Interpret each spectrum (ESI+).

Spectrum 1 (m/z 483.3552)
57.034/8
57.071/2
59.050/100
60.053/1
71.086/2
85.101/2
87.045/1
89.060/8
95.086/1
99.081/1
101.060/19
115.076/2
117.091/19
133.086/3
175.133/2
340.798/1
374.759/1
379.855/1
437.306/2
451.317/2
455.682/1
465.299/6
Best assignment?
[M+H]+ of C24H50O9; best candidate, uncertain: PPG (8), CC(O)COC(C)COC(C)COC(C)COC(C)COC(C)COC(C)COC(C)CO. Likely class: Organooxygen compounds. RT 15.9 min.
Annotated peaks: 117.091: C6H13O2+ | 101.060: C5H9O2+ | 89.060: C4H9O2+ | 59.050: C3H7O+ | 57.034: C3H5O+
Candidates for C24H50O9 [M+H]+, with the chance of each: PPG (8), CC(O)COC(C)COC(C)COC(C)COC(C)COC(C)COC(C)COC(C)CO 57% | none of these 43%

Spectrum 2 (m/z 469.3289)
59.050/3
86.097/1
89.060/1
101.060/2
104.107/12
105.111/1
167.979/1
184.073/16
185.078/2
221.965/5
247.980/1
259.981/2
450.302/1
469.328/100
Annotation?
Fragments with one fitting formula: 104.107 C5H14NO+, 101.060 C5H9O2+, 89.060 C4H9O2+, 86.097 C5H12N+. RT 15.9 min.

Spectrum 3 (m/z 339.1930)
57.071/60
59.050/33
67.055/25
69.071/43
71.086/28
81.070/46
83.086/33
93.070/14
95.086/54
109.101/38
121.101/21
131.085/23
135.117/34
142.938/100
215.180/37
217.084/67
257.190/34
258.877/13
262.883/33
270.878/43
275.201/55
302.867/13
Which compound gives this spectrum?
Best ion formula, uncertain: C20H28NaO3+. RT 15.9 min.
Annotated peaks: 275.201: C18H27O2+ | 257.190: C18H25O+ | 217.084: C11H14NaO3+ | 215.180: C16H23+ | 135.117: C10H15+ | 131.085: C10H11+ | 121.101: C9H13+ | 109.101: C8H13+ | 95.086: C7H11+ | 93.070: C7H9+ | 83.086: C6H11+ | 81.070: C6H9+ | 71.086: C5H11+ | 69.071: C5H9+ | 67.055: C5H7+ | 59.050: C3H7O+ | 57.071: C4H9+

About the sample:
Source: Bathymodiolus azoricus
Instrument: Q Exactive
Preparation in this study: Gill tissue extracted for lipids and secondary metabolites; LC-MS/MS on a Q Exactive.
Material: gill tissue
Study: Bathymodiolus comp
Keywords: metabolomics
Accession: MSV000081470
